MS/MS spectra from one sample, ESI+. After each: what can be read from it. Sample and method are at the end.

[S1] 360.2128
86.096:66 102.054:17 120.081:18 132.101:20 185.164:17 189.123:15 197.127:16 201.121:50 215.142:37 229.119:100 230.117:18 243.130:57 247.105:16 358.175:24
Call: Best ion formula, uncertain: C16H30N3O6+. Retention 140 s.

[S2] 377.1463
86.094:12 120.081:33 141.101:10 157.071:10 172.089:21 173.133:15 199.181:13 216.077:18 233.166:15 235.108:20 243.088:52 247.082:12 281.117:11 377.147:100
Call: Low-mass fragments fit 141.101 C7H13N2O+. Retention 144 s.

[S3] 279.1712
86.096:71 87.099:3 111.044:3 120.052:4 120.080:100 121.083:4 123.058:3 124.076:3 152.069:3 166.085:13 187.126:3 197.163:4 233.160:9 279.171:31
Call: [M+H]+ of C15H22N2O3; a weak lead is H-Leu-Phe-OH, CC(C)CC(N)C(=O)NC(Cc1ccccc1)C(=O)O or something close to it. Likely class: Carboxylic acids and derivatives. Estimated probability 0.50. Retention 145 s.
Chance of each structure for C15H22N2O3 [M+H]+: H-Leu-Phe-OH, CC(C)CC(N)C(=O)NC(Cc1ccccc1)C(=O)O (50%); H-Ile-Phe, CCC(C)C(N)C(=O)NC(Cc1ccccc1)C(=O)O (6%); none of these (44%)
Fragment ions: 86.096 C5H12N+; 120.080 C8H10N+; 166.085 C9H12NO2+; 279.171 precursor

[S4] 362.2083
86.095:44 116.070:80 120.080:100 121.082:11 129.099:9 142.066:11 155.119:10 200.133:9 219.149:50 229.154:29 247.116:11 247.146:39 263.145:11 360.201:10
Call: Best ion formula, uncertain: C19H28N3O4+. Estimated probability 0.59. Retention 145 s.
Chance of each structure for C19H27N3O4 [M+H]+: Val-Phe-Pro, CC(C)C(N)C(=O)NC(Cc1ccccc1)C(=O)N1CCCC1C(=O)O (15%); Phe-Val-Pro, CC(C)C(NC(=O)C(N)Cc1ccccc1)C(=O)N1CCCC1C(=O)O (12%); CCCC(N)C(=O)NC(Cc1ccccc1)C(=O)N1CCCC1C(=O)O (in silico) (6%); none of these (67%)
Fragment ions: 116.070 C5H10NO2+; 120.080 C8H10N+; 219.149 C13H19N2O+; 229.154 C11H21N2O3+

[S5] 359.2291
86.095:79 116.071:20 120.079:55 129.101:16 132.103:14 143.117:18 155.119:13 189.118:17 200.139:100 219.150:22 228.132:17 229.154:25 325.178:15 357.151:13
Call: Best ion formula, uncertain: C16H31N4O5+. Estimated probability 0.54. Retention 145 s.
Fragment ions: 116.071 C5H10NO2+; 120.079 C8H10N+; 129.101 C6H13N2O+; 143.117 C7H15N2O+; 200.139 C9H18N3O2+; 229.154 C11H21N2O3+

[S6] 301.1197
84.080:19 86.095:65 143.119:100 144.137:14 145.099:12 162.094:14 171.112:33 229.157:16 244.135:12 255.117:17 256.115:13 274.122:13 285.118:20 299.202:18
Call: Low-mass fragments fit 84.080 C5H10N+. Commonly read as 84.080 (lysine or pipecolate immonium), though other structures fit. Retention 145 s.

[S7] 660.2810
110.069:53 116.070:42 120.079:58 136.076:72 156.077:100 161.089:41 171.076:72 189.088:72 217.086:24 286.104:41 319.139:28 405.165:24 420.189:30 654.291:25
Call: Best ion formula, uncertain: C30H42N7O8S+. Estimated probability 0.54. Retention 146 s.
Fragment ions: 116.070 C5H10NO2+; 120.079 C8H10N+; 136.076 C8H10NO+; 156.077 C6H10N3O2+; 171.076 C7H11N2O3+; 189.088 C8H9N6+

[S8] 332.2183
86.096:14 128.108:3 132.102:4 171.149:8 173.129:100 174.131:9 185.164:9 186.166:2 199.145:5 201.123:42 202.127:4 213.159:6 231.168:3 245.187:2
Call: The ion is C15H30N3O5+. This scan alone may not settle the call. Estimated probability 0.90. Retention 146 s.
Chance of each structure for C15H29N3O5 [M+H]+: Thr-Val-Leu, CC(C)CC(NC(=O)C(NC(=O)C(N)C(C)O)C(C)C)C(=O)O (8%); Ser-Ile-Ile, CCC(C)C(NC(=O)C(NC(=O)C(N)CO)C(C)CC)C(=O)O (4%); none of these (88%)
Fragment ions: 86.096 C5H12N+; 171.149 C9H19N2O+; 173.129 C8H17N2O2+; 185.164 C10H21N2O+; 201.123 C9H17N2O3+; 213.159 C11H21N2O2+

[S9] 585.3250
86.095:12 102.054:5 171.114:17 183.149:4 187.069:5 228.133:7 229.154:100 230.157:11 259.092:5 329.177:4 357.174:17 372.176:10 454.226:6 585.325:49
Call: Best ion formula, uncertain: C26H45N6O9+. Estimated probability 0.76. Retention 147 s.
Fragment ions: 102.054 C4H8NO2+; 183.149 C10H19N2O+; 228.133 C10H18N3O3+; 229.154 C11H21N2O3+; 329.177 C9H25N6O7+; 372.176 C16H26N3O7+; 454.226 C20H32N5O7+; 585.325 precursor

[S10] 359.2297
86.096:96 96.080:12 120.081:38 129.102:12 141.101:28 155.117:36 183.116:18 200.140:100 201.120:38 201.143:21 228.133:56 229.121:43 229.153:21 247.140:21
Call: [M+H]+ of C16H30N4O5; a weak lead is Asn-Leu-Ile, CCC(C)C(NC(=O)C(CC(C)C)NC(=O)C(N)CC(N)=O)C(=O)O or something close to it. Likely class: Polypeptides. Estimated probability 0.52. Retention 147 s.
Fragment ions: 86.096 C5H12N+; 96.080 C6H10N+; 120.081 C8H10N+; 129.102 C6H13N2O+; 141.101 C7H13N2O+; 155.117 C8H15N2O+; 183.116 C14H15+; 228.133 C10H18N3O3+; 229.153 C11H21N2O3+; 247.140 C9H19N4O4+

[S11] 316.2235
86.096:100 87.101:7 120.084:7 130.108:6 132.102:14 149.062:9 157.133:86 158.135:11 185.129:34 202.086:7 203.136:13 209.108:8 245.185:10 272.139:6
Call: C15H30N3O4+; most likely C15H29N3O4 as [M+H]+. No structure assigned. This scan alone may not settle the call. Estimated probability 0.72. Retention 148 s.
Chance of each structure for C15H29N3O4 [M+H]+: Ile-Ala-Ile, CCC(C)C(N)C(=O)NC(C)C(=O)NC(C(=O)O)C(C)CC (8%); Ala-Ile-Ile, CCC(C)C(NC(=O)C(NC(=O)C(C)N)C(C)CC)C(=O)O (5%); Ala-Leu-Leu, CC(C)CC(NC(=O)C(CC(C)C)NC(=O)C(C)N)C(=O)O (5%); Ala-Leu-Ile, CCC(C)C(NC(=O)C(CC(C)C)NC(=O)C(C)N)C(=O)O (4%); Leu-Ala-Leu, CC(C)CC(N)C(=O)NC(C)C(=O)NC(CC(C)C)C(=O)O (4%); none of these (74%)
Fragment ions: 86.096 C5H12N+; 132.102 C6H14NO2+; 157.133 C8H17N2O+; 185.129 C9H17N2O2+; 245.185 C12H25N2O3+ (loss of C3H5NO)

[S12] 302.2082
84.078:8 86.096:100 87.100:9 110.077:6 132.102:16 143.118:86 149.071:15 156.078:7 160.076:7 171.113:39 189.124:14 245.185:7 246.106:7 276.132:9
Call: C14H28N3O4+; most likely C14H27N3O4 as [M+H]+. No structure assigned. This scan alone may not settle the call. Estimated probability 0.75. Retention 148 s.
Chance of each structure for C14H27N3O4 [M+H]+: Gly-Leu-Leu, CC(C)CC(NC(=O)C(CC(C)C)NC(=O)CN)C(=O)O (7%); Gly-Leu-Ile, CCC(C)C(NC(=O)C(CC(C)C)NC(=O)CN)C(=O)O (7%); Gly-Ile-Leu, CCC(C)C(NC(=O)CN)C(=O)NC(CC(C)C)C(=O)O (6%); Gly-Ile-Ile, CCC(C)C(NC(=O)C(NC(=O)CN)C(C)CC)C(=O)O (6%); Ala-Val-Ile, CCC(C)C(NC(=O)C(NC(=O)C(C)N)C(C)C)C(=O)O (3%); none of these (71%)
Fragment ions: 86.096 C5H12N+; 132.102 C6H14NO2+; 143.118 C7H15N2O+; 149.071 C8H9N2O+; 171.113 C8H15N2O2+; 245.185 C12H25N2O3+ (loss of C2H3NO)

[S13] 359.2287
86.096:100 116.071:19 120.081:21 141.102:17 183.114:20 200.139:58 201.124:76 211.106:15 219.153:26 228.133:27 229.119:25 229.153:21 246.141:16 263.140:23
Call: Best ion formula, uncertain: C16H31N4O5+. Estimated probability 0.54. Retention 148 s.
Chance of each structure for C16H30N4O5 [M+H]+: Leu-Asn-Leu, CC(C)CC(N)C(=O)NC(CC(N)=O)C(=O)NC(CC(C)C)C(=O)O (16%); Leu-Asn-Ile, CCC(C)C(NC(=O)C(CC(N)=O)NC(=O)C(N)CC(C)C)C(=O)O (10%); Ile-Asn-Leu, CCC(C)C(N)C(=O)NC(CC(N)=O)C(=O)NC(CC(C)C)C(=O)O (10%); Ile-Asn-Ile, CCC(C)C(N)C(=O)NC(CC(N)=O)C(=O)NC(C(=O)O)C(C)CC (9%); Asn-Ile-Leu, CCC(C)C(NC(=O)C(N)CC(N)=O)C(=O)NC(CC(C)C)C(=O)O (3%); none of these (52%)
Fragment ions: 86.096 C5H12N+; 116.071 C5H10NO2+; 120.081 C8H10N+; 141.102 C7H13N2O+; 200.139 C9H18N3O2+; 211.106 C10H15N2O3+; 228.133 C10H18N3O3+

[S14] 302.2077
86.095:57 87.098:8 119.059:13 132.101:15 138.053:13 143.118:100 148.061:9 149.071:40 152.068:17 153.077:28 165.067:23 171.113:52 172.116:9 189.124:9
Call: C14H28N3O4+; most likely C14H27N3O4 as [M+H]+. No structure assigned. This scan alone may not settle the call. Estimated probability 0.75. Retention 149 s.
Chance of each structure for C14H27N3O4 [M+H]+: Gly-Leu-Leu, CC(C)CC(NC(=O)C(CC(C)C)NC(=O)CN)C(=O)O (7%); Gly-Leu-Ile, CCC(C)C(NC(=O)C(CC(C)C)NC(=O)CN)C(=O)O (7%); Gly-Ile-Leu, CCC(C)C(NC(=O)CN)C(=O)NC(CC(C)C)C(=O)O (6%); Gly-Ile-Ile, CCC(C)C(NC(=O)C(NC(=O)CN)C(C)CC)C(=O)O (6%); Ala-Val-Ile, CCC(C)C(NC(=O)C(NC(=O)C(C)N)C(C)C)C(=O)O (3%); none of these (71%)
Fragment ions: 86.095 C5H12N+; 132.101 C6H14NO2+; 143.118 C7H15N2O+; 149.071 C8H9N2O+; 153.077 C8H11NO2+•

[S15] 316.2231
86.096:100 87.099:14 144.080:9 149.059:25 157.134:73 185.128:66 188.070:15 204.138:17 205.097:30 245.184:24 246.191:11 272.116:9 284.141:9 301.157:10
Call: Best ion formula, uncertain: C15H30N3O4+. Estimated probability 0.56. Retention 149 s.
Chance of each structure for C15H29N3O4 [M+H]+: Ala-Ile-Ile, CCC(C)C(NC(=O)C(NC(=O)C(C)N)C(C)CC)C(=O)O (20%); Leu-Ala-Leu, CC(C)CC(N)C(=O)NC(C)C(=O)NC(CC(C)C)C(=O)O (6%); Ala-Leu-Ile, CCC(C)C(NC(=O)C(CC(C)C)NC(=O)C(C)N)C(=O)O (5%); Ile-Ala-Ile, CCC(C)C(N)C(=O)NC(C)C(=O)NC(C(=O)O)C(C)CC (4%); Ala-Ile-Leu, CCC(C)C(NC(=O)C(C)N)C(=O)NC(CC(C)C)C(=O)O (4%); none of these (61%)
Fragment ions: 86.096 C5H12N+; 144.080 C10H10N+; 149.059 C9H9O2+; 157.134 C8H17N2O+; 185.128 C9H17N2O2+; 204.138 C13H18NO+; 245.184 C12H25N2O3+ (loss of C3H5NO)

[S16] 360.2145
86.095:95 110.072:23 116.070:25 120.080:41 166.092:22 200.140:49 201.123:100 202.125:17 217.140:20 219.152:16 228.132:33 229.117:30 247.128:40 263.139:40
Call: C16H30N3O6+; most likely C16H29N3O6 as [M+H]+. No structure assigned. This scan alone may not settle the call. Estimated probability 0.88. Retention 149 s.
Chance of each structure for C16H29N3O6 [M+H]+: Asp-Leu-Ile, CCC(C)C(NC(=O)C(CC(C)C)NC(=O)C(N)CC(=O)O)C(=O)O (6%); Asp-Ile-Ile, CCC(C)C(NC(=O)C(NC(=O)C(N)CC(=O)O)C(C)CC)C(=O)O (6%); Asp-Leu-Leu, CC(C)CC(NC(=O)C(CC(C)C)NC(=O)C(N)CC(=O)O)C(=O)O (4%); Asp-Ile-Leu, CCC(C)C(NC(=O)C(N)CC(=O)O)C(=O)NC(CC(C)C)C(=O)O (3%); none of these (81%)
Fragment ions: 116.070 C5H10NO2+; 120.080 C8H10N+; 201.123 C9H17N2O3+; 229.117 C10H17N2O4+; 247.128 C10H19N2O5+

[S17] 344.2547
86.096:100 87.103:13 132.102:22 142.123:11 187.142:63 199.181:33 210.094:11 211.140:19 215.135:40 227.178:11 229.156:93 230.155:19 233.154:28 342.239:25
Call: Best ion formula, uncertain: C17H34N3O4+. This scan alone may not settle the call. Retention 149 s.

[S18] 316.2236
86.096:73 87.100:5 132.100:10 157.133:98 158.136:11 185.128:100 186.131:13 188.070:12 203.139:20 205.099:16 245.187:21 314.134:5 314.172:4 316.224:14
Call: C15H30N3O4+; most likely C15H29N3O4 as [M+H]+. No structure assigned. This scan alone may not settle the call. Estimated probability 0.72. Retention 150 s.
Chance of each structure for C15H29N3O4 [M+H]+: Ile-Ala-Ile, CCC(C)C(N)C(=O)NC(C)C(=O)NC(C(=O)O)C(C)CC (8%); Ala-Ile-Ile, CCC(C)C(NC(=O)C(NC(=O)C(C)N)C(C)CC)C(=O)O (5%); Ala-Leu-Leu, CC(C)CC(NC(=O)C(CC(C)C)NC(=O)C(C)N)C(=O)O (5%); Ala-Leu-Ile, CCC(C)C(NC(=O)C(CC(C)C)NC(=O)C(C)N)C(=O)O (4%); Leu-Ala-Leu, CC(C)CC(N)C(=O)NC(C)C(=O)NC(CC(C)C)C(=O)O (4%); none of these (74%)
Fragment ions: 86.096 C5H12N+; 157.133 C8H17N2O+; 185.128 C9H17N2O2+; 245.187 C15H23N3+•; 316.224 precursor

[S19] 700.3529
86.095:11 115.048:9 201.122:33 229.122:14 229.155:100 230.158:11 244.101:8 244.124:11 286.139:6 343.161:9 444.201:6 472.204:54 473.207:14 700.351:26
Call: Best ion formula, uncertain: C30H50N7O12+. Estimated probability 0.69. Retention 150 s.
Fragment ions: 86.095 C5H12N+; 201.122 C9H17N2O3+; 229.122 C15H17O2+; 229.155 C11H21N2O3+; 244.101 C7H18NO8+; 244.124 C5H18N5O6+; 444.201 C24H30NO7+; 472.204 C21H32N2O10+•; 700.351 precursor

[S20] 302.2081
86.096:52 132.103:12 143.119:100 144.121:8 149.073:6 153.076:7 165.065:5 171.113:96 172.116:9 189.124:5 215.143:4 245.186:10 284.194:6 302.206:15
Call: C14H28N3O4+; most likely C14H27N3O4 as [M+H]+. No structure assigned. This scan alone may not settle the call. Estimated probability 0.75. Retention 151 s.
Chance of each structure for C14H27N3O4 [M+H]+: Gly-Leu-Leu, CC(C)CC(NC(=O)C(CC(C)C)NC(=O)CN)C(=O)O (7%); Gly-Leu-Ile, CCC(C)C(NC(=O)C(CC(C)C)NC(=O)CN)C(=O)O (7%); Gly-Ile-Leu, CCC(C)C(NC(=O)CN)C(=O)NC(CC(C)C)C(=O)O (6%); Gly-Ile-Ile, CCC(C)C(NC(=O)C(NC(=O)CN)C(C)CC)C(=O)O (6%); Ala-Val-Ile, CCC(C)C(NC(=O)C(NC(=O)C(C)N)C(C)C)C(=O)O (3%); none of these (71%)
Fragment ions: 86.096 C5H12N+; 165.065 C8H9N2O2+; 171.113 C8H15N2O2+; 302.206 precursor

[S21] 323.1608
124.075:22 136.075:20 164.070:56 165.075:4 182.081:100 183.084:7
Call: Best ion formula, uncertain: C16H23N2O5+. Estimated probability 0.51. Retention 152 s.
Fragment ions: 124.075 C7H10NO+; 136.075 C8H10NO+; 164.070 C9H10NO2+; 182.081 C9H12NO3+

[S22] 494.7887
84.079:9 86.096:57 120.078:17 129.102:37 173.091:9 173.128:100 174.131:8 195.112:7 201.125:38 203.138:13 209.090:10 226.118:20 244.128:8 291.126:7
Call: Low-mass fragments fit 173.128 C8H17N2O2+, 173.091 C7H13N2O3+, 129.102 C6H13N2O+, 86.096 C5H12N+. Commonly read as 86.096 (leucine or isoleucine immonium), though other structures fit. Retention 153 s.

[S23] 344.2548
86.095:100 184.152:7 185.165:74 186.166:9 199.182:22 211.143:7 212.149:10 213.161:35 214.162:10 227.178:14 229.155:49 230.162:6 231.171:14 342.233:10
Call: Best ion formula, uncertain: C17H34N3O4+. This scan alone may not settle the call. Estimated probability 0.87. Retention 153 s.
Chance of each structure for C17H33N3O4 [M+H]+: Val-Ile-Ile, CCC(C)C(NC(=O)C(NC(=O)C(N)C(C)C)C(C)CC)C(=O)O (18%); Ile-Val-Leu, CCC(C)C(N)C(=O)NC(C(=O)NC(CC(C)C)C(=O)O)C(C)C (4%); Leu-Val-Ile, CCC(C)C(NC(=O)C(NC(=O)C(N)CC(C)C)C(C)C)C(=O)O (4%); Val-Ile-Leu, CCC(C)C(NC(=O)C(N)C(C)C)C(=O)NC(CC(C)C)C(=O)O (3%); none of these (71%)
Fragment ions: 86.095 C5H12N+; 185.165 C10H21N2O+; 211.143 C11H19N2O2+; 229.155 C11H21N2O3+

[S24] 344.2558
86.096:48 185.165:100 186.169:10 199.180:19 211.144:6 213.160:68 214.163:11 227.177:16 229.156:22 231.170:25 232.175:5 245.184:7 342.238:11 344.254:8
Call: The ion is C17H34N3O4+. Likely class: Polypeptides. Estimated probability 1.00. Retention 153 s.
Fragment ions: 86.096 C5H12N+; 199.180 C11H23N2O+; 213.160 C11H21N2O2+; 229.156 C14H19N3+•; 231.170 C11H23N2O3+; 245.184 C12H25N2O3+ (loss of C5H9NO); 344.254 precursor

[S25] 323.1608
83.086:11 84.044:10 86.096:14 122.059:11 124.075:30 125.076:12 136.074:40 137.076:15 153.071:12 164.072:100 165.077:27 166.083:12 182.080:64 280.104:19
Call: Best ion formula, uncertain: C16H23N2O5+. This scan alone may not settle the call. Retention 153 s.

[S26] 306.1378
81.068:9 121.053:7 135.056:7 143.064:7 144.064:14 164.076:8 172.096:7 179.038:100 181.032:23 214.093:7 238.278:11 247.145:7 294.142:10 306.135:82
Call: Best ion formula, uncertain: C16H21ClN3O+. This scan alone may not settle the call. Retention 154 s.

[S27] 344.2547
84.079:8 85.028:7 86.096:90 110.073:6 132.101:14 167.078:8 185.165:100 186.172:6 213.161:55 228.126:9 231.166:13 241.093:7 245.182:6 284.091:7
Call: Best ion formula, uncertain: C17H34N3O4+. This scan alone may not settle the call. Estimated probability 0.88. Retention 155 s.
Chance of each structure for C17H33N3O4 [M+H]+: Val-Ile-Ile, CCC(C)C(NC(=O)C(NC(=O)C(N)C(C)C)C(C)CC)C(=O)O (6%); Leu-Val-Ile, CCC(C)C(NC(=O)C(NC(=O)C(N)CC(C)C)C(C)C)C(=O)O (6%); Ile-Val-Ile, CCC(C)C(N)C(=O)NC(C(=O)NC(C(=O)O)C(C)CC)C(C)C (4%); Val-Ile-Leu, CCC(C)C(NC(=O)C(N)C(C)C)C(=O)NC(CC(C)C)C(=O)O (4%); Ile-Val-Leu, CCC(C)C(N)C(=O)NC(C(=O)NC(CC(C)C)C(=O)O)C(C)C (3%); none of these (77%)
Fragment ions: 85.028 C4H5O2+; 86.096 C5H12N+; 132.101 C6H14NO2+; 185.165 C10H21N2O+

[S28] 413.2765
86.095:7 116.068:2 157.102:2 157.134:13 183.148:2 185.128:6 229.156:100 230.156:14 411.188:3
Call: The ion is C20H37N4O5+. This scan alone may not settle the call. Retention 156 s.

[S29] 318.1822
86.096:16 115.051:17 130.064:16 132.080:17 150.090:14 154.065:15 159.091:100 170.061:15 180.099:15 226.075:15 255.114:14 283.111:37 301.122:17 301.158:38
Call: Best ion formula, uncertain: C17H24N3O3+. Retention 157 s.

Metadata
Species: Homo sapiens
MS platform: maXis
Extract: methanol-water (1:1)
Method: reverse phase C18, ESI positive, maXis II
Clinical group: healthy
Material: feces
Data set: twin study
MassIVE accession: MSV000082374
